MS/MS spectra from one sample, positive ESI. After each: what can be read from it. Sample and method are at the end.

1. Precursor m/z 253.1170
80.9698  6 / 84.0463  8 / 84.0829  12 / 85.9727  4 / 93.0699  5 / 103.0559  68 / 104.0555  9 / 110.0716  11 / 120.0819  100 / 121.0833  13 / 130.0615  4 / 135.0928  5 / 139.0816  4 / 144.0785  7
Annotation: Ion formula probably C12H17N2O4+. Observed at 98 s.

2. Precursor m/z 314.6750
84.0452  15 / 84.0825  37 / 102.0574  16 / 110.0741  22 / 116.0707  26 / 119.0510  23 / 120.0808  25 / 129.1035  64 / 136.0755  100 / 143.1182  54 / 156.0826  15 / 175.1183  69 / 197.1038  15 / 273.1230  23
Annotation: No confident match or formula. Observed at 145 s.

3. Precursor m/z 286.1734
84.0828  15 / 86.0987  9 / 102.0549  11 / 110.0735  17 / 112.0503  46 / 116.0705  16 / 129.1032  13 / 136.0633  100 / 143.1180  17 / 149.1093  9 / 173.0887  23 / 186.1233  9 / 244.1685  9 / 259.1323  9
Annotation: Fragments with one fitting formula: 143.1180 C7H15N2O+, 116.0705 C5H10NO2+, 102.0549 C4H8NO2+. Observed at 93 s.

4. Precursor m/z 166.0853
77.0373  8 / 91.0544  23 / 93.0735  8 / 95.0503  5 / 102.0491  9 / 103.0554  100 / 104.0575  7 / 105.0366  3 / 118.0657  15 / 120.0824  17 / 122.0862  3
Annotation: Ion formula probably C9H12NO2+. This scan alone may not settle the call. Observed at 62 s.

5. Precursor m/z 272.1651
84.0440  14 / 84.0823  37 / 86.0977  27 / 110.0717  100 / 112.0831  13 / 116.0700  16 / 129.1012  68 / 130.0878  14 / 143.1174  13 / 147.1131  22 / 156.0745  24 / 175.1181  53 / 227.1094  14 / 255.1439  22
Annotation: Losses from the precursor: C2H7N to 227.1094. Fragments with one fitting formula: 116.0700 C5H10NO2+, 84.0440 C4H6NO+. Observed at 150 s.

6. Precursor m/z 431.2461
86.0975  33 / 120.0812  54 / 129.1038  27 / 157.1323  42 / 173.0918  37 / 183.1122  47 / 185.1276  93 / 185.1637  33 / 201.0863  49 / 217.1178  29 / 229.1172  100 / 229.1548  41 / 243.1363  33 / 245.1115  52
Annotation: Fragments with one fitting formula: 173.0918 C7H13N2O3+, 120.0812 C8H10N+. Often a marker: 120.0812 (phenylalanine immonium); isomers are possible. Observed at 171 s.

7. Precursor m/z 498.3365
110.0741  36 / 129.1031  65 / 130.0869  36 C6H12NO2+ / 136.0776  38 / 175.1199  63 / 199.1077  41 C9H15N2O3+ / 199.1835  47 / 203.1024  51 C8H15N2O4+ / 240.1308  27 C6H18N5O5+ / 244.1307  34 C11H14N7+ / 255.1443  78 C11H19N4O3+ / 272.1688  77 / 300.1490  32 / 498.3388  100 precursor
Annotation: Ion C23H44N7O5+, likely [M+H]+ of C23H43N7O5; structure open. This scan alone may not settle the call. Observed at 155 s.

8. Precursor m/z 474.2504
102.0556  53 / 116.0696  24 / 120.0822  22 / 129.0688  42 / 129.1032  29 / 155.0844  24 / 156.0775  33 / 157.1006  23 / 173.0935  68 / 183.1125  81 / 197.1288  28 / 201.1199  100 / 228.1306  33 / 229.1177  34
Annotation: Fragments with one fitting formula: 157.1006 C12H13+, 102.0556 C4H8NO2+. Observed at 148 s.

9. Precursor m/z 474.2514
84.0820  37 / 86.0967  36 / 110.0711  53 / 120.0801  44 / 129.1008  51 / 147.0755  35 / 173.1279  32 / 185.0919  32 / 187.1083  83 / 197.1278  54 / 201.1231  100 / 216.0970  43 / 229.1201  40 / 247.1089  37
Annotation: Fragments with one fitting formula: 120.0801 C8H10N+, 110.0711 C5H8N3+, 86.0967 C5H12N+. Often a marker: 120.0801 (phenylalanine immonium), 110.0711 (histidine immonium), 86.0967 (leucine or isoleucine immonium); isomers are possible. Observed at 180 s.

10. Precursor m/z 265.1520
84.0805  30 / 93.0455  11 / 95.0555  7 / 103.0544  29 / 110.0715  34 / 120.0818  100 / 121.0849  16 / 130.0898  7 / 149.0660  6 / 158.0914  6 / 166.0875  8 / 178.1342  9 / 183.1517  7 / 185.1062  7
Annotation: Ion C14H21N2O3+, likely [M+H]+ of C14H20N2O3; structure open. Observed at 172 s.

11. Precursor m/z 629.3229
97.0294  7 / 147.0770  23 C5H11N2O3+ / 155.0780  11 / 188.0732  11 / 209.0959  10 C15H13O+ / 212.0984  10 / 234.1074  37 / 242.1134  26 C10H16N3O4+ / 256.0915  11 / 291.1288  8 / 370.1717  17 / 388.1801  100 / 389.1886  15 / 390.1879  7
Annotation: Ion C26H45N8O10+, likely [M+H]+ of C26H44N8O10; structure open. Observed at 131 s.

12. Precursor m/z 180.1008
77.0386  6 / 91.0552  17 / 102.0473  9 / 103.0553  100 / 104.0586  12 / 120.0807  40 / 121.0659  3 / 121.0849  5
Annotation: Ion formula probably C10H14NO2+. May be an in-source fragment. Observed at 156 s.

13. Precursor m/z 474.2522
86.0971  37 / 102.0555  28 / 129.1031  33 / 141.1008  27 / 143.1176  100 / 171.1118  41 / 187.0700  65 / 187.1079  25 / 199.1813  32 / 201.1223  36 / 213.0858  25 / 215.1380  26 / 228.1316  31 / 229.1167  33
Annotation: Fragments with one fitting formula: 102.0555 C4H8NO2+, 86.0971 C5H12N+. Often a marker: 86.0971 (leucine or isoleucine immonium); isomers are possible. Observed at 164 s.

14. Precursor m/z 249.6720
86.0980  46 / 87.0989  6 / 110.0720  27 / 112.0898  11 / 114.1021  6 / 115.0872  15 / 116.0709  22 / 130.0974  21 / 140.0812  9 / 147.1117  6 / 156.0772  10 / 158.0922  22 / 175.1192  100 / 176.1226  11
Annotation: Not annotated. Observed at 154 s.

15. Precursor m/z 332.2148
84.0826  22 / 86.0973  18 C5H12N+ / 101.0712  17 C4H9N2O+ / 103.0572  15 / 110.0725  40 / 110.0982  19 / 112.1124  16 C7H14N+ / 120.0828  18 / 128.1079  53 C7H14NO+ / 129.1031  44 / 157.1349  11 / 159.0916  11 C10H11N2+ / 173.1275  100 C8H17N2O2+ / 188.0703  11
Annotation: Ion C15H30N3O5+, likely [M+H]+ of C15H29N3O5; structure open. This scan alone may not settle the call. Observed at 174 s.
Possible structures for C15H29N3O5 [M+H]+ (probability): Thr-Val-Leu, CC(C)CC(NC(=O)C(NC(=O)C(N)C(C)O)C(C)C)C(=O)O 11%; Thr-Val-Ile, CCC(C)C(NC(=O)C(NC(=O)C(N)C(C)O)C(C)C)C(=O)O 6%; something else 83%

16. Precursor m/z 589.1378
97.0289  48 C5H5O2+ / 110.0723  8 / 112.0514  100 / 129.1018  6 / 152.0592  15 / 181.0492  12 / 193.0526  11 / 208.0665  9 / 226.0775  8 / 244.0935  8 / 309.0380  10 / 327.0422  7 / 362.1393  6 / 438.0894  9
Annotation: Tentatively Nc1ccn(C2OC(COP(=O)(O)OCC3OC(n4cnc5c(=O)[nH]c(N)nc54)C(O)C3O)C(O)C2O)c(=O)n1 or a related isomer (C19H25N8O12P, [M+H]+). Observed at 105 s.
Possible structures for C19H25N8O12P [M+H]+ (probability): Nc1ccn(C2OC(COP(=O)(O)OC3C(CO)OC(n4cnc5c(=O)[nH]c(N)nc54)C3O)C(O)C2O)c(=O)n1 30%; Nc1ccn(C2OC(CO)C(OP(=O)(O)OCC3OC(n4cnc5c(=O)[nH]c(N)nc54)C(O)C3O)C2O)c(=O)n1 13%; Nc1ccn(C2OC(COP(=O)(O)OC3C(O)C(CO)OC3n3cnc4c(=O)[nH]c(N)nc43)C(O)C2O)c(=O)n1 8%; Nc1ccn(C2OC(COP(=O)(O)OCC3OC(n4cnc5c(=O)[nH]c(N)nc54)C(O)C3O)C(O)C2O)c(=O)n1 6%; N=c1ccn(C2OC(CO)C(O)C2OP(=O)(O)OCC2OC(n3cnc4c(O)nc(=N)[nH]c43)C(O)C2O)c(O)n1 4%; something else 39%

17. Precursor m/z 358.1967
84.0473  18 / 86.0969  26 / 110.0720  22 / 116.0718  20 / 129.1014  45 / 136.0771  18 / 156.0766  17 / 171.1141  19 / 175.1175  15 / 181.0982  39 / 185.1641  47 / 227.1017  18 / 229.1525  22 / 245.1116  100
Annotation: Ion formula probably C16H28N3O6+. This scan alone may not settle the call. Observed at 152 s.

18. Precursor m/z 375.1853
129.1045  17 / 132.0972  16 / 136.0608  100 C4H10NO4+ / 138.0659  14 / 155.0822  12 C7H11N2O2+ / 159.1128  26 C7H15N2O2+ / 173.0912  23 C7H13N2O3+ / 181.0580  11 / 187.0728  11 / 203.1396  14 C9H19N2O3+ / 215.1407  21 C13H17N3+• / 235.1210  12 C13H17NO3+• / 241.0504  12 / 245.1146  16 C13H15N3O2+•
Annotation: Ion C15H27N4O7+, likely [M+H]+ of C15H26N4O7; structure open. This scan alone may not settle the call. Observed at 118 s.

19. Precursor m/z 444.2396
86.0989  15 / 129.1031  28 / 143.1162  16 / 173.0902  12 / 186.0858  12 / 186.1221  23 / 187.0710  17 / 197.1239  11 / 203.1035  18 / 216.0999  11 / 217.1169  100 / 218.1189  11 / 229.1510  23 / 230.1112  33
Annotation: No annotation. Observed at 155 s.

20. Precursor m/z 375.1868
84.0831  13 / 85.0320  15 / 98.9849  17 / 129.0658  13 C5H9N2O2+ / 130.0501  9 C5H8NO3+ / 130.0860  8 C6H12NO2+ / 136.0611  100 C4H10NO4+ / 143.1157  11 / 145.0638  11 / 158.0910  12 / 187.1064  8 / 200.1379  11 / 226.0780  12 / 235.0779  8
Annotation: Ion formula probably C15H27N4O7+. This scan alone may not settle the call. Observed at 117 s.

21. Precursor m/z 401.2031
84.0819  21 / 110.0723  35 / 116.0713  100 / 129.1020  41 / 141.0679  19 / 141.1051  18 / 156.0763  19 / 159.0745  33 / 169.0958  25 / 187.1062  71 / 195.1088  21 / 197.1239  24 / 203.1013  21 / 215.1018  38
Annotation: Fragments with one fitting formula: 156.0763 C6H10N3O2+, 116.0713 C5H10NO2+. Observed at 151 s.

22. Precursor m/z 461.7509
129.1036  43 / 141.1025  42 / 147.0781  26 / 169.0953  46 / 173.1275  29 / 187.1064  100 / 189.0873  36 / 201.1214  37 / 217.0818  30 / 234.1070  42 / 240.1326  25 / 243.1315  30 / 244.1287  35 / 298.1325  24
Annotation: Fragments with one fitting formula: 141.1025 C7H13N2O+. Observed at 154 s.

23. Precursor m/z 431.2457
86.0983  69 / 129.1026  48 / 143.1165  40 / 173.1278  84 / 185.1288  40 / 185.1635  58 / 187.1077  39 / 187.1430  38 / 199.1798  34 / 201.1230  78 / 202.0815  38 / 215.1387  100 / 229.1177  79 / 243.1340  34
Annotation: Not annotated. Observed at 176 s.

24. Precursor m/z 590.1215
97.0301  14 / 126.0653  6 C5H8N3O+ / 129.1000  5 / 136.0653  4 / 147.0759  4 C5H11N2O3+ / 152.0565  100 C5H6N5O+ / 153.0589  12 / 185.1640  4 / 187.0688  6 / 212.1003  4 / 227.0660  7 / 242.1487  5 / 258.1040  8 / 348.0693  5
Annotation: Tentatively Nc1nc2c(ncn2C2OC(COP(=O)(O)OCC3OC(n4ccc(=O)[nH]c4=O)C(O)C3O)C(O)C2O)c(=O)[nH]1 or a related isomer (C19H24N7O13P, [M+H]+). Observed at 139 s.
Possible structures for C19H24N7O13P [M+H]+ (probability): Nc1nc2c(ncn2C2OC(COP(=O)(O)OCC3OC(n4ccc(=O)[nH]c4=O)C(O)C3O)C(O)C2O)c(=O)[nH]1 21%; Nc1nc2c(ncn2C2OC(CO)C(OP(=O)(O)OCC3OC(n4ccc(=O)[nH]c4=O)C(O)C3O)C2O)c(=O)[nH]1 16%; Nc1nc2c(ncn2C2OC(COP(=O)(O)OC3C(CO)OC(n4ccc(=O)[nH]c4=O)C3O)C(O)C2O)c(=O)[nH]1 8%; N=c1nc(O)c2ncn(C3OC(COP(=O)(O)OC4C(O)C(CO)OC4n4ccc(O)nc4=O)C(O)C3O)c2[nH]1 7%; Nc1nc2c(ncn2C2OC(CO)C(OP(=O)(O)OC3C(CO)OC(n4ccc(=O)[nH]c4=O)C3O)C2O)c(=O)[nH]1 5%; something else 43%

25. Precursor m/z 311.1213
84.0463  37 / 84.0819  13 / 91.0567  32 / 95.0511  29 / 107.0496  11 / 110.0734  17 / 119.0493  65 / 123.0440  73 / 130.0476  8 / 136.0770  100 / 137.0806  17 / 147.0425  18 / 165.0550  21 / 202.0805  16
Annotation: Composition C14H19N2O6+; not identified further. This scan alone may not settle the call. Observed at 91 s.

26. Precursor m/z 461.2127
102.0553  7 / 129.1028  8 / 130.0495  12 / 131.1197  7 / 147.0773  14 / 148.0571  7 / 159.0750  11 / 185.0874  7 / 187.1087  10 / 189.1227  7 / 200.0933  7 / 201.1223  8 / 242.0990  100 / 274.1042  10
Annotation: Fragments with one fitting formula: 130.0495 C5H8NO3+, 102.0553 C4H8NO2+. Observed at 86 s.

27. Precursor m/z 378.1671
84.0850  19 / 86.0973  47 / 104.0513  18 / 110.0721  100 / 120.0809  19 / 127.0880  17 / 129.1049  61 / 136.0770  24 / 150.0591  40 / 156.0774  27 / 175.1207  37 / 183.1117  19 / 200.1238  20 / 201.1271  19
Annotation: Fragments with one fitting formula: 120.0809 C8H10N+. Often a marker: 120.0809 (phenylalanine immonium); isomers are possible. Observed at 177 s.

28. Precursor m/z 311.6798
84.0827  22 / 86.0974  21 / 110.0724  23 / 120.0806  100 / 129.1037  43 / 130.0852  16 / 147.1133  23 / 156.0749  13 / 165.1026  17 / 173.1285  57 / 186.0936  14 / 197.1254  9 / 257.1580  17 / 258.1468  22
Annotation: Unassigned. Observed at 178 s.

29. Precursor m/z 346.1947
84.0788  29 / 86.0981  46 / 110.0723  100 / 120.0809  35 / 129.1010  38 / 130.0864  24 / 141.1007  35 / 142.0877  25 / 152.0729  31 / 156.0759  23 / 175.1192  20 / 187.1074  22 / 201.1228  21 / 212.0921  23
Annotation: Composition C15H28N3O6+; not identified further. This scan alone may not settle the call. Observed at 178 s.

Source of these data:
Sample origin: Mus musculus
MS platform: maXis 4G
Preparation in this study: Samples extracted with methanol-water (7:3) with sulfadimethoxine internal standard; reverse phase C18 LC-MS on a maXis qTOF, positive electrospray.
Extract: methanol-water (7:3)
Treatment: vehicle
Material: duodenum
Project: Bile acids gavage experiment
